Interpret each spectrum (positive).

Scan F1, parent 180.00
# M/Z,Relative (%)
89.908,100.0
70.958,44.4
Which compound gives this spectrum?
Likely inorganic or metal-containing ion. A better scan would help confirm this. Confidence 0.78. Elutes at 111 s.

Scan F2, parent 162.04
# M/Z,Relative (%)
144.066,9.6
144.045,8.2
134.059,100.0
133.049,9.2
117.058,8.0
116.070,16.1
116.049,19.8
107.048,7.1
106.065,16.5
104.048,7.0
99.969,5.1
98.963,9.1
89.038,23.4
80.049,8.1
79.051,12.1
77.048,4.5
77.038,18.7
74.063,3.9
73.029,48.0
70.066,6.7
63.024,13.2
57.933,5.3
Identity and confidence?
Unknown. Elutes at 148 s.

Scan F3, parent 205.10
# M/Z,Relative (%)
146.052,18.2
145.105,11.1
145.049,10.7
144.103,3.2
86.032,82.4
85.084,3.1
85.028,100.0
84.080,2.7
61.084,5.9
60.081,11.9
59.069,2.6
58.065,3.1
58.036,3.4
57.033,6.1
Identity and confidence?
Likely inorganic or metal-containing ion. A better scan would help confirm this. Confidence 0.78. The spectrum may be mixed. Elutes at 85 s.

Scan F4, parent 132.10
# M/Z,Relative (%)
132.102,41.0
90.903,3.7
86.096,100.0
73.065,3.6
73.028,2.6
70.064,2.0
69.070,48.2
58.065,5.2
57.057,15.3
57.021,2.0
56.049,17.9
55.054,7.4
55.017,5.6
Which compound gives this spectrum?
Not annotated. Elutes at 141 s.

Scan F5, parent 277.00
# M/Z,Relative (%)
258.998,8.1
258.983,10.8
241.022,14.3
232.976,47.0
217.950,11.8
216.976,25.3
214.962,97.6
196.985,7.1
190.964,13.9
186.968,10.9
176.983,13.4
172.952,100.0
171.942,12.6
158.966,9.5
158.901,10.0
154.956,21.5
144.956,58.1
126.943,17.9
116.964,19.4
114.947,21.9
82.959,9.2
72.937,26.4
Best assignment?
Likely inorganic or metal-containing ion. A better scan would help confirm this. Confidence 0.78. Elutes at 118 s.

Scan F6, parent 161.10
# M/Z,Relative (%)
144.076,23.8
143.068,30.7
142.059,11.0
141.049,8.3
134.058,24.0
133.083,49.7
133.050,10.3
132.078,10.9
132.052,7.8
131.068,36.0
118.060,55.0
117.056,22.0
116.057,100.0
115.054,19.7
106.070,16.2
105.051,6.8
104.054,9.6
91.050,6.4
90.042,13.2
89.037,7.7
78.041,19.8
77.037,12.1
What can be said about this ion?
Likely inorganic or metal-containing ion. A better scan would help confirm this. Confidence 0.78. Elutes at 144 s.

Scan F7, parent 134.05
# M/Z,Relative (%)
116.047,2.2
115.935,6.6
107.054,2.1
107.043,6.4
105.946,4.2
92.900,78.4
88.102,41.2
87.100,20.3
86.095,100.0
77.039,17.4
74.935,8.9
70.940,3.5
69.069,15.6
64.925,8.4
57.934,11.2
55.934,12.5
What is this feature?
Likely inorganic or metal-containing ion. A better scan would help confirm this. Confidence 0.78. Elutes at 143 s.

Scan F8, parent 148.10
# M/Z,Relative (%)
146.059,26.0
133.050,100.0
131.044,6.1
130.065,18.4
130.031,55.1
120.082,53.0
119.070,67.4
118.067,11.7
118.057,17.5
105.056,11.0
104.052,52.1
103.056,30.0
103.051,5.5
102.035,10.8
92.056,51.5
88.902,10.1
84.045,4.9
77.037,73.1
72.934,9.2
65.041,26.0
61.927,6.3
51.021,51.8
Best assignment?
Likely inorganic or metal-containing ion. A better scan would help confirm this. Confidence 0.78. Elutes at 143 s.

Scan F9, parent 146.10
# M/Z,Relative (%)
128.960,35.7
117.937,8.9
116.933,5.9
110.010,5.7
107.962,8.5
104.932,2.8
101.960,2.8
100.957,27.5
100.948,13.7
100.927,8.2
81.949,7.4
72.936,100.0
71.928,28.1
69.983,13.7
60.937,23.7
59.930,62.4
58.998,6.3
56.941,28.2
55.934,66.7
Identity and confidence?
Likely inorganic or metal-containing ion. Confidence 0.80. Elutes at 125 s.

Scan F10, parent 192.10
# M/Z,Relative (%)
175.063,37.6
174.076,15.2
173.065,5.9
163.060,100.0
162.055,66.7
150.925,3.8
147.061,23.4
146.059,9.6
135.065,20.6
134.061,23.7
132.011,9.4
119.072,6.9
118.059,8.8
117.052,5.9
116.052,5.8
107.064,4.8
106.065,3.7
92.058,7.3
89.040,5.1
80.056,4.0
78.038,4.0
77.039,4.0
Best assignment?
Unknown. Elutes at 148 s.

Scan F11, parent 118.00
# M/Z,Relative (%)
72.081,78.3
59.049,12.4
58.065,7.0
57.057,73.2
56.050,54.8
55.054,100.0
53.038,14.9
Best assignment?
Likely inorganic or metal-containing ion. A better scan would help confirm this. Confidence 0.78. Elutes at 85 s.

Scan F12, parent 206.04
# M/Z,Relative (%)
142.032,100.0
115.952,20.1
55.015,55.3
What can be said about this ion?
Likely inorganic or metal-containing ion. A better scan would help confirm this. Confidence 0.78. Elutes at 112 s.

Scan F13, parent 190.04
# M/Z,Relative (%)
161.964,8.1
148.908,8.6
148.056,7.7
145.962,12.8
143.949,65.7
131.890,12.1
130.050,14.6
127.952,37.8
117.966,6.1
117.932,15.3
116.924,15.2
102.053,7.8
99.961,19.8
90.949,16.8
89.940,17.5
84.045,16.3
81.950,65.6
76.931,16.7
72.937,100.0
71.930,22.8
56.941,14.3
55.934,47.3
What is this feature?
Likely inorganic or metal-containing ion. Confidence 0.80. Elutes at 110 s.

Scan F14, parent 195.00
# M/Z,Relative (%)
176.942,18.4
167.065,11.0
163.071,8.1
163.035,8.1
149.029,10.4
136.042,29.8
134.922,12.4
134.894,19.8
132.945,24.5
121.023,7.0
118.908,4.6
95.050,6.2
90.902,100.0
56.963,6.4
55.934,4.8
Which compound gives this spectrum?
Likely inorganic or metal-containing ion. A better scan would help confirm this. Confidence 0.78. The spectrum may be mixed. Elutes at 133 s.

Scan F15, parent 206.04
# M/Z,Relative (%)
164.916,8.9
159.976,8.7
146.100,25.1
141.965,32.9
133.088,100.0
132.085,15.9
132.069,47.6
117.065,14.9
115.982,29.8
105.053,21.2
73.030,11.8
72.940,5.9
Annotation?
Likely inorganic or metal-containing ion. A better scan would help confirm this. Confidence 0.78. Elutes at 148 s.

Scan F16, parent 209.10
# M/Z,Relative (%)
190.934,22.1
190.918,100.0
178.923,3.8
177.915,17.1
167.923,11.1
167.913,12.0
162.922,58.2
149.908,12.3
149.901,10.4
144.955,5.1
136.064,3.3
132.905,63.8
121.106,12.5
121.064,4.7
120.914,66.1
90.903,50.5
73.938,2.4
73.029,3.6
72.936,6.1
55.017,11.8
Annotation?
Likely inorganic or metal-containing ion. Confidence 0.80. Elutes at 111 s.

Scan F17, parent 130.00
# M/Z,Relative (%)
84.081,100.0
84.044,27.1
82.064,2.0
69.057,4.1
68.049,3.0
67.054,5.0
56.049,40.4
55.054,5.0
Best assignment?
Likely inorganic or metal-containing ion. A better scan would help confirm this. Confidence 0.78. Elutes at 85 s.

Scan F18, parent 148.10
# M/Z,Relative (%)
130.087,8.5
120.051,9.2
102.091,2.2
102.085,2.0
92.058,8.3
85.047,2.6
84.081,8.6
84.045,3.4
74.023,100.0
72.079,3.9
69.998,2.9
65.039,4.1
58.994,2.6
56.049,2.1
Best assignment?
Likely inorganic or metal-containing ion. A better scan would help confirm this. Confidence 0.78. Elutes at 84 s.

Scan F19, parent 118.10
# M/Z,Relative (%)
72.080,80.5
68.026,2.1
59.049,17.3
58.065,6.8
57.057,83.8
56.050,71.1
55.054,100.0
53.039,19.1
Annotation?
Unknown. Elutes at 84 s.

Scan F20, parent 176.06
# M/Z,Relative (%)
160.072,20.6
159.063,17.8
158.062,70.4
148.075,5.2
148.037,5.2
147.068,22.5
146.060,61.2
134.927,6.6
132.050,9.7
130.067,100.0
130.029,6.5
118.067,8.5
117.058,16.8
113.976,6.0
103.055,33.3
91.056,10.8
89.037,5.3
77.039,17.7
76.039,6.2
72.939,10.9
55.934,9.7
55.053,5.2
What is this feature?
Likely inorganic or metal-containing ion. A better scan would help confirm this. Confidence 0.78. Elutes at 143 s.

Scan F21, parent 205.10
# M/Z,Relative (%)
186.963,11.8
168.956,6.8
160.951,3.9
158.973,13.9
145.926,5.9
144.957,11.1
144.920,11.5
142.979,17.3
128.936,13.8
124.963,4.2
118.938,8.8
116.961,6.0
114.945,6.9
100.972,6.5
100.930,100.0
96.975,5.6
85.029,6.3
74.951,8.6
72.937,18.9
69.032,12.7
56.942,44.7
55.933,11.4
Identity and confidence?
Likely inorganic or metal-containing ion. Confidence 0.80. Elutes at 132 s.

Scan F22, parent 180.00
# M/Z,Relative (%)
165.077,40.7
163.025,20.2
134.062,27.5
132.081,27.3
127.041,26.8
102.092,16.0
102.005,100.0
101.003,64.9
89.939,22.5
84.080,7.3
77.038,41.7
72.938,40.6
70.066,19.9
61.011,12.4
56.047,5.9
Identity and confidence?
Likely inorganic or metal-containing ion. A better scan would help confirm this. Confidence 0.78. Elutes at 85 s.

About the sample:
Sample origin: Mus musculus
Mass spectrometer: ABI Sciex 5600 TripleTOF
Treatment: PCB126
Genotype: wild type
Material: serum
This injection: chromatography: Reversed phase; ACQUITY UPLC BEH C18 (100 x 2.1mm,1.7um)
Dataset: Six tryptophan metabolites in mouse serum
